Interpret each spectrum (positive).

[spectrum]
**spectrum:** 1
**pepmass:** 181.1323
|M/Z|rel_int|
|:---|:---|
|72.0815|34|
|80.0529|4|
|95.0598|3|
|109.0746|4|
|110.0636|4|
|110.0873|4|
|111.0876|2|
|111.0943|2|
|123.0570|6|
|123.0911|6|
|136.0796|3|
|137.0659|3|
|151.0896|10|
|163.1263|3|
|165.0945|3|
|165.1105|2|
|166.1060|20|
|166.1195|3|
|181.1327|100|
Composition C10H17N2O+; not identified further. This scan alone may not settle the call. Observed at 2.2 min.

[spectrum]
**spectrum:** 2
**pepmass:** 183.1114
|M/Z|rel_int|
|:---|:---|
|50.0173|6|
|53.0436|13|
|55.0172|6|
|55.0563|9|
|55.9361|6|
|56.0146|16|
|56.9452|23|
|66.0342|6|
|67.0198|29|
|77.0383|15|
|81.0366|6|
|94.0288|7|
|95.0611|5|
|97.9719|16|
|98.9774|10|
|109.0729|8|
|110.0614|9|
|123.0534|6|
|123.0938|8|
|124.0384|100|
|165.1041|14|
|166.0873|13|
Ion formula probably C9H15N2O2+. This scan alone may not settle the call. Observed at 2.2 min.
Assigned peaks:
55.0172: C3H3O+
66.0342: C4H4N+
77.0383: C6H5+
94.0288: C5H4NO+ (loss of C4H11NO)
95.0611: C5H7N2+ (loss of C4H8O2)
110.0614: C6H8NO+ (loss of C3H7NO)
124.0384: C6H6NO2+ (loss of C3H9N)
166.0873: C9H12NO2+ (loss of NH3)

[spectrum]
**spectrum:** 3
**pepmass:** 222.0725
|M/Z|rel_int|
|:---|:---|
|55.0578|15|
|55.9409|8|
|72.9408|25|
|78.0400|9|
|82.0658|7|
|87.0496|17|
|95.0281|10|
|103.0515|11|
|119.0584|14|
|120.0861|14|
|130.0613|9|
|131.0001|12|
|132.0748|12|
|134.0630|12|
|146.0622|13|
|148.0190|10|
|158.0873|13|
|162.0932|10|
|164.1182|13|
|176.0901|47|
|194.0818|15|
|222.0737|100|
Composition C9H13NNaO4+; not identified further. This ion alone may not settle the call. Some main peaks are unassigned, so the spectrum may be mixed. Observed at 2.2 min.

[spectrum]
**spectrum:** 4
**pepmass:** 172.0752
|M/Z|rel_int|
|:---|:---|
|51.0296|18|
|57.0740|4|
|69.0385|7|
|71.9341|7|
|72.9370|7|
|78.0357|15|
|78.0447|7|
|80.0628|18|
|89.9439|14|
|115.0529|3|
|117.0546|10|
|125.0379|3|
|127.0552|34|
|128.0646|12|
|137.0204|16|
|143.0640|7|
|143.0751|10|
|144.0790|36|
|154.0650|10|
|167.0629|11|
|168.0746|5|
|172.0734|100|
Neutral losses: H2O to 154.0650, CH3NO to 127.0552. Low-mass fragments fit 127.0552 C10H7+. Observed at 2.3 min.

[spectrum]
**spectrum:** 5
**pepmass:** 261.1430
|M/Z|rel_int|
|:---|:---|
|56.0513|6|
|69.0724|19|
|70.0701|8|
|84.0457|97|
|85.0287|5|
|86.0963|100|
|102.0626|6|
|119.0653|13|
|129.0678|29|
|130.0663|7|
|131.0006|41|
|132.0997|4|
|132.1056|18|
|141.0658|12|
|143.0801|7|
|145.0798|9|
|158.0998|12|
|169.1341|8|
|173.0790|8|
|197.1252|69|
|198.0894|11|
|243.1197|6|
Ion formula probably C11H21N2O5+. This spectrum alone may not be enough to confirm it. Observed at 2.3 min.
Assigned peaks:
84.0457: C4H6NO+
85.0287: C4H5O2+
86.0963: C5H12N+
130.0663: C9H8N+
141.0658: C6H9N2O2+
169.1341: C9H17N2O+ (loss of C2H4O4)
198.0894: C10H14O4+•

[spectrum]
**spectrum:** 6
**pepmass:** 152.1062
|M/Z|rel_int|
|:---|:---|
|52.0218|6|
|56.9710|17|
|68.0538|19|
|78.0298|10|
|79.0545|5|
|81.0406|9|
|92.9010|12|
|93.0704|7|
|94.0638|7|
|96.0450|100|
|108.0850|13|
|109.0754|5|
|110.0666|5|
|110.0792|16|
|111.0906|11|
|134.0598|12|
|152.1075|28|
Ion C9H14NO+, likely [M+H]+ of C9H13NO; structure open. Observed at 2.3 min.

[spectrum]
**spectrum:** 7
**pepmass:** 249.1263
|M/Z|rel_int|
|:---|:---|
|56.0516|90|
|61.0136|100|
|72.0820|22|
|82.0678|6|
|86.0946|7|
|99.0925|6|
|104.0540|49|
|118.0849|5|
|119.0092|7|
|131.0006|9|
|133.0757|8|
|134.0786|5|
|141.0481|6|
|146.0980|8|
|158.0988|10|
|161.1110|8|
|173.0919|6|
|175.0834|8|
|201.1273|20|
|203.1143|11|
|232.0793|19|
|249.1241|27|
Ion formula probably C10H21N2O3S+. This spectrum alone may not be enough to confirm it. Some main peaks are unassigned, so the spectrum may be mixed. Observed at 2.3 min.

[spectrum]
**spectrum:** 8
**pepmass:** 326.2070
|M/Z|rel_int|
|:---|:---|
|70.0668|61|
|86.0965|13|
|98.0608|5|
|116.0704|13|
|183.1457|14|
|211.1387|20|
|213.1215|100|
Low-mass fragments fit 116.0704 C5H10NO2+, 86.0965 C5H12N+. Observed at 2.3 min.

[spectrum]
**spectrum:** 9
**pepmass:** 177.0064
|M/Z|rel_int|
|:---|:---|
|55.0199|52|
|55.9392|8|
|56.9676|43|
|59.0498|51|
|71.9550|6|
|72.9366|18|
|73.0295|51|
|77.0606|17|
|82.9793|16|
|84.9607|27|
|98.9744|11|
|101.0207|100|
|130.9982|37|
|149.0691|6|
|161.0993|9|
Reads as inorganic or metal-containing ion. This scan alone may not settle the call. Observed at 2.3 min.

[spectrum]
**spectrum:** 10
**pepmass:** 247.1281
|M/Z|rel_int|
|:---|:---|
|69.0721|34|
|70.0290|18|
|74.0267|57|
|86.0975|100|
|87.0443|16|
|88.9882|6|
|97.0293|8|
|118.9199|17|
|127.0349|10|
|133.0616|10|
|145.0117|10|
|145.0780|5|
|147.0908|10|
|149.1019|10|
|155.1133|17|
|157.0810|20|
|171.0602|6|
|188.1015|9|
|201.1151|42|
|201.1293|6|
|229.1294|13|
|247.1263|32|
Ion C10H19N2O5+, likely [M+H]+ of C10H18N2O5; structure open. Observed at 2.3 min.

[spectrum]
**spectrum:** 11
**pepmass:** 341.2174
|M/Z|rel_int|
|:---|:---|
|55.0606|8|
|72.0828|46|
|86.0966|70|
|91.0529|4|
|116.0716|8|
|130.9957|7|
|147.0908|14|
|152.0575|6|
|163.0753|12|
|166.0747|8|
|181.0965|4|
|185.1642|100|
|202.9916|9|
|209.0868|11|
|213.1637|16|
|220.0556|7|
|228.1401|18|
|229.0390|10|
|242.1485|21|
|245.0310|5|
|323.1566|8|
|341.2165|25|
Ion formula probably C16H29N4O4+. Class: Carboxylic acids and derivatives. Observed at 2.3 min.
Assigned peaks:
86.0966: C5H12N+
116.0716: C5H10NO2+
147.0908: C9H11N2+
163.0753: C10H11O2+
181.0965: C9H13N2O2+
185.1642: C10H21N2O+
228.1401: C15H18NO+
341.2165: C16H29N4O4+ (precursor)

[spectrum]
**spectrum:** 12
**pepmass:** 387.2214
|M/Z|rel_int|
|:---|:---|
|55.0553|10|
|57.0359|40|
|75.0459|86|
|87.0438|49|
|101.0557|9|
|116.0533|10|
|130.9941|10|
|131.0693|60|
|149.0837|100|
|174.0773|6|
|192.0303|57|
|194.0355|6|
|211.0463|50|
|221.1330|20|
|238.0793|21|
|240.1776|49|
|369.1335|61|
Ion formula probably C16H35O10+. Observed at 2.3 min.

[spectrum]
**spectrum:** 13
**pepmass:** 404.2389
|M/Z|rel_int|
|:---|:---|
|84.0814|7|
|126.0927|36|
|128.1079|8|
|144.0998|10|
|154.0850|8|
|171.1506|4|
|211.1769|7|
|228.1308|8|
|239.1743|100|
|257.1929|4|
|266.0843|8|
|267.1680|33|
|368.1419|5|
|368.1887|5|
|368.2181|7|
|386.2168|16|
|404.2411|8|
Low-mass fragments fit 128.1079 C7H14NO+, 126.0927 C7H12NO+, 84.0814 C5H10N+. Observed at 2.3 min.

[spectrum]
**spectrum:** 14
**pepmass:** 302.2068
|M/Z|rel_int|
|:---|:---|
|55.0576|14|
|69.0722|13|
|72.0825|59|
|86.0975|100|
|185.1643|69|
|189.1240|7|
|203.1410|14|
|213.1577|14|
[M+H]+ of C14H27N3O4; a weak lead is Ile-Val-Ala, CCC(C)C(N)C(=O)NC(C(=O)NC(C)C(=O)O)C(C)C or something close to it. Class: Polypeptides. Observed at 2.4 min.
Chance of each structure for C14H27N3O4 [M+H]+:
Ile-Val-Ala, CCC(C)C(N)C(=O)NC(C(=O)NC(C)C(=O)O)C(C)C (0.24)
Val-Ile-Ala, CCC(C)C(NC(=O)C(N)C(C)C)C(=O)NC(C)C(=O)O (0.04)
Leu-Val-Ala, CC(C)CC(N)C(=O)NC(C(=O)NC(C)C(=O)O)C(C)C (0.03)
not listed (0.69)
Assigned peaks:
86.0975: C5H12N+
185.1643: C10H21N2O+
189.1240: C8H17N2O3+
203.1410: C12H17N3+•

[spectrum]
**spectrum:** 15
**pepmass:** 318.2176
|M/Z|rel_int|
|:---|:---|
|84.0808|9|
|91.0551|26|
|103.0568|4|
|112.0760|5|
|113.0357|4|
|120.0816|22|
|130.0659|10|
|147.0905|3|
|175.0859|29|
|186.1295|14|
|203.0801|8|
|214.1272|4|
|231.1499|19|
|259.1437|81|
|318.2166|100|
Neutral losses: C3H9N to 259.1437. Low-mass fragments fit 130.0659 C9H8N+, 120.0816 C8H10N+, 91.0551 C7H7+, 84.0808 C5H10N+. Often a marker: 120.0816 (phenylalanine immonium), 91.0551 (benzyl or tropylium); isomers are possible. Tentative formulas, best first: C18H28N3O2+ 0.43. Observed at 2.4 min.

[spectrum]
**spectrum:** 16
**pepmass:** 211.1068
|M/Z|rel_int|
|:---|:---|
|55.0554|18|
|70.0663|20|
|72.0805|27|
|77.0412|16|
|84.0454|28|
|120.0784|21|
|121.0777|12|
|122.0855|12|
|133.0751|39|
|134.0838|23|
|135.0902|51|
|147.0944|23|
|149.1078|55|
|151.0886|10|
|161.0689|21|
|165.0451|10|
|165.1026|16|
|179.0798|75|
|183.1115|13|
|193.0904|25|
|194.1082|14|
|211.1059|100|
Neutral losses: CO to 183.1115, CH2O2 to 165.1026. Low-mass fragments fit 84.0454 C4H6NO+, 72.0805 C4H10N+, 70.0663 C4H8N+, 55.0554 C4H7+. Often a marker: 84.0454 (glutamate or glutamine fragment), 70.0663 (proline immonium); isomers are possible. Observed at 2.4 min.

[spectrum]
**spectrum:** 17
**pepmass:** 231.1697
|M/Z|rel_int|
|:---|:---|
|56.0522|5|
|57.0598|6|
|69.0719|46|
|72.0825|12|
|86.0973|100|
Ion formula probably C11H23N2O3+. This ion alone may not settle the call. Observed at 2.4 min.
Assigned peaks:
86.0973: C5H12N+

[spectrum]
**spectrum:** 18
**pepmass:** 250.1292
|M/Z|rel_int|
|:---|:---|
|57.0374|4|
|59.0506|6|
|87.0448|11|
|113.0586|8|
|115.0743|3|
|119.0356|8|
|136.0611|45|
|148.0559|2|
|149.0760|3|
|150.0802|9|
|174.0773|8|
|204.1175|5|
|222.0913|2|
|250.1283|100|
Ion C11H16N5O2+, likely [M+H]+ of C11H15N5O2; structure open. Class: Imidazopyrimidines. Observed at 2.4 min.
Assigned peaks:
87.0448: C4H7O2+
119.0356: C5H3N4+
136.0611: C5H6N5+
174.0773: C8H8N5+ (loss of C3H8O2)
250.1283: C11H16N5O2+ (precursor)

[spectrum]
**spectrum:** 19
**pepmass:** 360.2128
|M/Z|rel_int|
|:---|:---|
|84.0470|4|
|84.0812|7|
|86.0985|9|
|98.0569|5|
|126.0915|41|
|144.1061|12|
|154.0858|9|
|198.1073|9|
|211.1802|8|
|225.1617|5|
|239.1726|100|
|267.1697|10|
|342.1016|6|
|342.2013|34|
Composition C16H30N3O6+; not identified further. This scan alone may not settle the call. Observed at 2.4 min.

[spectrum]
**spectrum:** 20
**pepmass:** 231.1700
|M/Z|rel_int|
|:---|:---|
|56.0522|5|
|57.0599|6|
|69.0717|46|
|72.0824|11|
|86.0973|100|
Ion formula probably C11H23N2O3+. This ion alone may not settle the call. Observed at 2.4 min.
Assigned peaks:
86.0973: C5H12N+

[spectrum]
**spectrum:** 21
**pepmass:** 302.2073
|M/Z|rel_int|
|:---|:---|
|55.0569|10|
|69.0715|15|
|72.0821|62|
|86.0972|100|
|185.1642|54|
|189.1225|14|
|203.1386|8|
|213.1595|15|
[M+H]+ of C14H27N3O4; a weak lead is Ile-Val-Ala, CCC(C)C(N)C(=O)NC(C(=O)NC(C)C(=O)O)C(C)C or something close to it. Class: Polypeptides. Observed at 2.4 min.
Chance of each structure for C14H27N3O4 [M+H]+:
Ile-Val-Ala, CCC(C)C(N)C(=O)NC(C(=O)NC(C)C(=O)O)C(C)C (0.24)
Val-Ile-Ala, CCC(C)C(NC(=O)C(N)C(C)C)C(=O)NC(C)C(=O)O (0.04)
Leu-Val-Ala, CC(C)CC(N)C(=O)NC(C(=O)NC(C)C(=O)O)C(C)C (0.03)
not listed (0.69)
Assigned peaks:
86.0972: C5H12N+
185.1642: C10H21N2O+
189.1225: C8H17N2O3+
203.1386: C9H19N2O3+ (loss of C5H9NO)
213.1595: C11H21N2O2+ (loss of C3H7NO2)

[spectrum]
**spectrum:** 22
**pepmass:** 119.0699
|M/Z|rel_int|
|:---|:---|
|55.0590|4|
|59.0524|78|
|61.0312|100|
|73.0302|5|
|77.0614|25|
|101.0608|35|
Composition C5H11O3+; not identified further. This ion alone may not settle the call. Some main peaks are unassigned, so the spectrum may be mixed. Observed at 2.4 min.

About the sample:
Source given for the study: vinegar
MS platform: Agilent 5977B,  TripleTOF5600
Material: commercial vinegar
Title: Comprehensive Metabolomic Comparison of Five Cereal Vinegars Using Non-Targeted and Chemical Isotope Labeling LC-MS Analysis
Keywords: GC-MS, LC-MS
